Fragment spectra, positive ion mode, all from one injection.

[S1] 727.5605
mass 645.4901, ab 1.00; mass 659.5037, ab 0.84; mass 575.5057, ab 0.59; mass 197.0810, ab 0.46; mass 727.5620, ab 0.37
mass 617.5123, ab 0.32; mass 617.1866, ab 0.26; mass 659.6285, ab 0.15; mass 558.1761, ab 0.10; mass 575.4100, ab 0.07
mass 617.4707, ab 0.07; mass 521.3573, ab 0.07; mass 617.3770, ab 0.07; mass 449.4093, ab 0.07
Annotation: Precursor loses C5H8 to 659.5037. Formula candidates: C44H75N2O6+ 0.11. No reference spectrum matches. It comes off at 570 s.

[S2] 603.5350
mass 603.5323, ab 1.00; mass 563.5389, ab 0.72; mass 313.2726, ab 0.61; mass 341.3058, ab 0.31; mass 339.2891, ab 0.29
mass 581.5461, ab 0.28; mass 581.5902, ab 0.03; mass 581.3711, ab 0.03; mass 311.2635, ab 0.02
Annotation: Formula candidates: C39H71O4+ 0.58. If right, neutral C39H70O4, [M+H]+. Assuming C39H71O4+: assigned ions: 341.3058 C21H41O3+, 339.2891 C21H39O3+, 313.2726 C19H37O3+. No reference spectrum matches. It comes off at 507 s.

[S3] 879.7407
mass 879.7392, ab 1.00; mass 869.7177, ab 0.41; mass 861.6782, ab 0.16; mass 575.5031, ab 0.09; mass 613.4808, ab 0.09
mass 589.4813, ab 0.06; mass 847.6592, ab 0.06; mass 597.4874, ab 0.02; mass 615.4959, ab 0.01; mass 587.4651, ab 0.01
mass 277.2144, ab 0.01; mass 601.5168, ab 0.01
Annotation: Best ion formula, uncertain: C57H99O6+. It comes off at 547 s.

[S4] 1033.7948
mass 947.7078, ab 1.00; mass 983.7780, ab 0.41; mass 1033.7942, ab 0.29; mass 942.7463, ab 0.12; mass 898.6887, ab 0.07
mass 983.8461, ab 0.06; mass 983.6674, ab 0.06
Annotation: Best ion formula, uncertain: C67H105N2O6+. Another ion of the same compound would help confirm this. It comes off at 586 s.
Peaks:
898.6887 = C58H92NO6+ (loss of C9H13N)
947.7078 = C63H95O6+ (loss of C4H10N2)
983.7780 = C63H103N2O6+ (loss of C4H2)
1033.7942 = C67H105N2O6+ (precursor)

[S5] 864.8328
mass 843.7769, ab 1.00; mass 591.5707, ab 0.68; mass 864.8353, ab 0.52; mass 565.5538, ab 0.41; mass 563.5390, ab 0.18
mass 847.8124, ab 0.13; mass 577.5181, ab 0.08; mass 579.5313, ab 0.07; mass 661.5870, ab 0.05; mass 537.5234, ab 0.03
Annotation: Ion formula C55H110NO5+; adduct and structure open. Likely class: Glycerolipids. It comes off at 667 s.
Peaks:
563.5390 = C37H71O3+
565.5538 = C37H73O3+
591.5707 = C39H75O3+
847.8124 = C55H107O5+ (loss of NH3)
864.8353 = C55H110NO5+ (precursor)

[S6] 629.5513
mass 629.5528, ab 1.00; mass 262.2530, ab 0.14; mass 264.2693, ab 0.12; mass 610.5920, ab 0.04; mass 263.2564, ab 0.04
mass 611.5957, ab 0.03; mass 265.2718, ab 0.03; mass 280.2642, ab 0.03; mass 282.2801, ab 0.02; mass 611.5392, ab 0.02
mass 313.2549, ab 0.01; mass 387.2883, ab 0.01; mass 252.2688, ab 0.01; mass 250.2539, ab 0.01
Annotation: Best ion formula, uncertain: C37H74NO6+. Likely class: Glycerolipids. The selected precursor is its M+1 isotope peak. It comes off at 487 s.

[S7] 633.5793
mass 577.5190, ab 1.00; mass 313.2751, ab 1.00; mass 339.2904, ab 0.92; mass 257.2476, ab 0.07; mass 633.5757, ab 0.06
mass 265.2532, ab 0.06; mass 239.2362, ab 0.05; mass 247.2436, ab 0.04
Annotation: Best ion formula, uncertain: C41H77O4+. It comes off at 474 s.
Peaks:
239.2362 = C16H31O+
257.2476 = C16H33O2+
265.2532 = C18H33O+
313.2751 = C19H37O3+
339.2904 = C21H39O3+
577.5190 = C37H69O4+ (loss of C4H8)
633.5757 = C41H77O4+ (precursor)

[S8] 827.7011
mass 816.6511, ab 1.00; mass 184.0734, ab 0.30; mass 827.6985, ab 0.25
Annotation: Best ion formula, uncertain: C48H96N2O6P+. Much of the strong signal is not assigned to this ion. It comes off at 475 s.

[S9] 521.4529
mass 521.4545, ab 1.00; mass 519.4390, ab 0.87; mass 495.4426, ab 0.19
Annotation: Formula candidates: C33H61O4+ 0.42. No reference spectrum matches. It comes off at 592 s.

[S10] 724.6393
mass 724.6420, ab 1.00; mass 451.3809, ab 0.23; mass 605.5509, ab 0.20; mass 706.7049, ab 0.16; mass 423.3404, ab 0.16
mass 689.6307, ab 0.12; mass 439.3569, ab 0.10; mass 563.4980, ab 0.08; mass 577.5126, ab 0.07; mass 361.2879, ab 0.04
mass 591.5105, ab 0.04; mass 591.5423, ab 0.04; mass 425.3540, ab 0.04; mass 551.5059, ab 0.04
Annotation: Ion formula C44H86NO6+; adduct and structure open. This scan alone may not settle the call. It comes off at 561 s.

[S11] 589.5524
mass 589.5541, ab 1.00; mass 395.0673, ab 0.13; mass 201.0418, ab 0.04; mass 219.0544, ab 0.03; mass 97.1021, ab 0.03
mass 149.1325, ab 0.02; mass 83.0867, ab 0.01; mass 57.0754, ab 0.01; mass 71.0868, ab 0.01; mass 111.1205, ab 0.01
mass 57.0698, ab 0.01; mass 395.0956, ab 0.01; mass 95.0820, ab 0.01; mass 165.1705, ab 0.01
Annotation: Fragments with one fitting formula: 149.1325 C11H17+, 97.1021 C7H13+, 83.0867 C6H11+, 57.0698 C4H9+. Formula: undetermined. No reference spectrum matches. It comes off at 509 s.

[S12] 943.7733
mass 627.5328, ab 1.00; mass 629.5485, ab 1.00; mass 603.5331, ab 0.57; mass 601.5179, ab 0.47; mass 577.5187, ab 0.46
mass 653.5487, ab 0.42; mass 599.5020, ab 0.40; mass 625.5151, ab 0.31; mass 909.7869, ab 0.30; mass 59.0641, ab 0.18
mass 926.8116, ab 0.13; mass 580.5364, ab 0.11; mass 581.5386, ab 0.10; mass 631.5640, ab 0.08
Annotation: Best ion formula, uncertain: C62H103O6+. It comes off at 628 s.
Peaks:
577.5187 = C37H69O4+
599.5020 = C39H67O4+
601.5179 = C39H69O4+
603.5331 = C39H71O4+
627.5328 = C41H71O4+
629.5485 = C41H73O4+
631.5640 = C41H75O4+
653.5487 = C43H73O4+

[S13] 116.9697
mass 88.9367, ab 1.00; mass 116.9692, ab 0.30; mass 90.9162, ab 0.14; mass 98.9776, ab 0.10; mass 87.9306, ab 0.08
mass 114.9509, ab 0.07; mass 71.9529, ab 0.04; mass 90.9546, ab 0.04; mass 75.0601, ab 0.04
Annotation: Likely inorganic or metal-containing ion. It comes off at 469 s.

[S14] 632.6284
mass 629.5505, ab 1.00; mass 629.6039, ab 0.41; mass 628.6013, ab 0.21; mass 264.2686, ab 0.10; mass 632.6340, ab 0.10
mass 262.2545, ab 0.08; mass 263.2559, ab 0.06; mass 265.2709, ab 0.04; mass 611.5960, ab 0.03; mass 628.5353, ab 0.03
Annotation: Best ion formula, uncertain: C42H82NO2+. This scan alone may not settle the call. Much of the strong signal is not assigned to this ion. It comes off at 487 s.

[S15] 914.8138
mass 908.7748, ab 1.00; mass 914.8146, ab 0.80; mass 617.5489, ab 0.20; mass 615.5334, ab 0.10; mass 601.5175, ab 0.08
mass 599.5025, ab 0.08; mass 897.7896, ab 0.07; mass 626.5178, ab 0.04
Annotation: Ion formula C58H108NO6+; adduct and structure open. This scan alone may not settle the call. Much of the strong signal is not assigned to this ion. It comes off at 633 s.

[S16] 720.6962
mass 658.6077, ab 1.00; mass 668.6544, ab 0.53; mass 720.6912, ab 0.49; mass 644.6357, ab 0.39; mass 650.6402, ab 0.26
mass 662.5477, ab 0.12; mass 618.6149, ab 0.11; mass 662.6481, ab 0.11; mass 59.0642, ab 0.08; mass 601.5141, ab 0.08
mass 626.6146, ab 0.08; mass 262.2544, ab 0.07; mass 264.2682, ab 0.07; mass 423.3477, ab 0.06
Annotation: Best ion formula, uncertain: C48H91NNaO+. Much of the strong signal is not assigned to this ion. It comes off at 522 s.

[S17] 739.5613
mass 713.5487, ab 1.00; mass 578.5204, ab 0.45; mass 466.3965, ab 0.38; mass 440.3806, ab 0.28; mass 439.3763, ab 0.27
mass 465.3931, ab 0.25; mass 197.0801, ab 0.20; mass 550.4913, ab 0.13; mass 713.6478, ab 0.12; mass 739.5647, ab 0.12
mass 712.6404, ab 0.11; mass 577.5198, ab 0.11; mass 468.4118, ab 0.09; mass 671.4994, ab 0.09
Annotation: Formula candidates: C43H80O7P+ 0.49. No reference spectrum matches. It comes off at 568 s.

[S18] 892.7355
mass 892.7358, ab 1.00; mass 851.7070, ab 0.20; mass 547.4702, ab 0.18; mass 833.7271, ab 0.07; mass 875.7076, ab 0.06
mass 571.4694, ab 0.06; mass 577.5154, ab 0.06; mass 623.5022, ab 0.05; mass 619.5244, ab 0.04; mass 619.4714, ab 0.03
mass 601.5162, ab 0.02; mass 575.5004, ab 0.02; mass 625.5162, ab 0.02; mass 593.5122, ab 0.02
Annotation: Ion formula C57H98NO6+; adduct and structure open. Likely class: Glycerolipids. It comes off at 590 s.
Peaks:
547.4702 = C35H63O4+
571.4694 = C37H63O4+
575.5004 = C37H67O4+
593.5122 = C37H69O5+
601.5162 = C39H69O4+
619.4714 = C41H63O4+
623.5022 = C41H67O4+
625.5162 = C41H69O4+
833.7271 = C55H95NO4+•
892.7358 = C57H98NO6+ (precursor)

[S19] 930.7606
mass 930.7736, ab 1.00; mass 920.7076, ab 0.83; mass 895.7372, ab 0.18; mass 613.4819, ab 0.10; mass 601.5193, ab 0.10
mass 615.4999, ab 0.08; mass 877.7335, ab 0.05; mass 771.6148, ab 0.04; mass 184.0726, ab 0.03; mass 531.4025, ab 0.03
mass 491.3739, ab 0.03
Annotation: Best ion formula, uncertain: C57H102NO8+. The selected precursor is its M+2 isotope peak. It comes off at 516 s.

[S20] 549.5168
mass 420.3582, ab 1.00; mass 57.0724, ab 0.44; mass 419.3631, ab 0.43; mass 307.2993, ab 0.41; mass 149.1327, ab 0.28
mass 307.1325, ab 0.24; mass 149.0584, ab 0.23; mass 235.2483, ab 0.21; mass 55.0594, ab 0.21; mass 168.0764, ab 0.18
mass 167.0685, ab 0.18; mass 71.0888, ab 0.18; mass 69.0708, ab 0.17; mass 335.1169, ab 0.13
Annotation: Fragments with one fitting formula: 168.0764 C7H10N3O2+, 149.1327 C11H17+, 69.0708 C5H9+. Formula: undetermined. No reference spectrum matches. It comes off at 491 s.

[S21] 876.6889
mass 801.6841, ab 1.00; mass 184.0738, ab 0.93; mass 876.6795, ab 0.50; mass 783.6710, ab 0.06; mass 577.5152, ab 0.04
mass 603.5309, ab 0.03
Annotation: Best ion formula, uncertain: C52H95NO7P+. It comes off at 481 s.

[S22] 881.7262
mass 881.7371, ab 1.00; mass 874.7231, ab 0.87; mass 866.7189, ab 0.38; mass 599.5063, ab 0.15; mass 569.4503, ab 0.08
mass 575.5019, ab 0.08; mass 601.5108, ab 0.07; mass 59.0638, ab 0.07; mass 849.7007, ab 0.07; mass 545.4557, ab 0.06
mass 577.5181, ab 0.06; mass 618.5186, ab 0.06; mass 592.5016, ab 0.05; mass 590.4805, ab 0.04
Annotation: Best ion formula, uncertain: C55H97N2O6+. Another ion of the same compound would help confirm this. It comes off at 577 s.

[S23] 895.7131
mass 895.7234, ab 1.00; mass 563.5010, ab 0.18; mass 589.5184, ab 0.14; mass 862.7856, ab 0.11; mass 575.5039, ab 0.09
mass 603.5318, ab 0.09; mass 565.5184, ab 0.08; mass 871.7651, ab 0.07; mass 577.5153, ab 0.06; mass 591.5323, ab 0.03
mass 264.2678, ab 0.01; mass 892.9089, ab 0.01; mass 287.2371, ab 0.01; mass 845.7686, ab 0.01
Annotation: Best ion formula, uncertain: C55H100KO6+. It comes off at 625 s.
Peaks:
287.2371 = C20H31O+
563.5010 = C36H67O4+
565.5184 = C36H69O4+
575.5039 = C37H67O4+
577.5153 = C39H70K+
589.5184 = C38H69O4+
591.5323 = C38H71O4+
603.5318 = C39H71O4+
895.7234 = C55H100KO6+ (precursor)

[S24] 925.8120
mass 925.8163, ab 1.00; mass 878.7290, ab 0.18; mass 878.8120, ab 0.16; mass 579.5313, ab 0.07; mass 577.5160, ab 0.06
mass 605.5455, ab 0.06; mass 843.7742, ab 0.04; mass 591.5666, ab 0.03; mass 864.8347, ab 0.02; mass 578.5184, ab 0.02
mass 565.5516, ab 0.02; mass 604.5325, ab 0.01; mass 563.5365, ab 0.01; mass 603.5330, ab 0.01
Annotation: Ion formula C58H110NaO6+; adduct and structure open. Likely class: Glycerolipids. Another ion of the same compound would help confirm this. It comes off at 668 s.
Peaks:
563.5365 = C35H72NaO3+
579.5313 = C35H72NaO4+
591.5666 = C37H76NaO3+
605.5455 = C37H74NaO4+
843.7742 = C53H104NaO5+ (loss of C5H6O)
878.8120 = C57H107NaO4+•
925.8163 = C58H110NaO6+ (precursor)

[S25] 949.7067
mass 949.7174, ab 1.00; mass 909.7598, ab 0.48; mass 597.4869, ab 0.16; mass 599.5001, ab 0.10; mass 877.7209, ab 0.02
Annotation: Best ion formula, uncertain: C61H96NaO6+. The selected precursor is its M+2 isotope peak. It comes off at 588 s.

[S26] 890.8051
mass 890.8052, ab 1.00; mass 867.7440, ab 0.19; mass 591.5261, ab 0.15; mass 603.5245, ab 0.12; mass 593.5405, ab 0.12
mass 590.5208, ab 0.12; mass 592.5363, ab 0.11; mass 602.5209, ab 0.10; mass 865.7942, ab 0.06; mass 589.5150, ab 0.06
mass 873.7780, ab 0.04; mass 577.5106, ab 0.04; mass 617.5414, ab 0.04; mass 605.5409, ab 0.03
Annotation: Ion formula C56H106NO6+; adduct and structure open. The selected precursor is its M+2 isotope peak. It comes off at 630 s.

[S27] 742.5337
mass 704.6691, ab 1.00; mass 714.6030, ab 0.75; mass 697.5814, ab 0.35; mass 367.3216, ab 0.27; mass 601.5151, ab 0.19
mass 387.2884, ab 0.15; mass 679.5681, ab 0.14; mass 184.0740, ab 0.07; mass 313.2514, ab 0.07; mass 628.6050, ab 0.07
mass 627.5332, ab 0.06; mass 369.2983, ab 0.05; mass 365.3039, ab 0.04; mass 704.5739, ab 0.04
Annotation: Best ion formula, uncertain: C41H77NO8P+. Much of the strong signal is not assigned to this ion. It comes off at 485 s.

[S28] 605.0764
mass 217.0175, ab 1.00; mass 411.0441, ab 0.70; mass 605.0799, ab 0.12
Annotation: Formula candidates: C18H27N2O17P2+ 0.13. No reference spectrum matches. It comes off at 576 s.

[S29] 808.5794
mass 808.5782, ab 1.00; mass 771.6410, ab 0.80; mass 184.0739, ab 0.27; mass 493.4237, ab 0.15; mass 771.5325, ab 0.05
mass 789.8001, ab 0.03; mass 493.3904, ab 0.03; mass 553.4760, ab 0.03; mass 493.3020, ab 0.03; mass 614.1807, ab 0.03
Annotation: Best ion formula, uncertain: C44H84NNaO8P+. Another ion of the same compound would help confirm this. It comes off at 589 s.

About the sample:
Organism or sample type: Rattus norvegicus
Preparation in this study: Lipid extraction from supraspinatus muscle.
Material: supraspinatus muscle
Time: 30 days after surgery
Setting: left shoulder
Health: rotator cuff tear
Project: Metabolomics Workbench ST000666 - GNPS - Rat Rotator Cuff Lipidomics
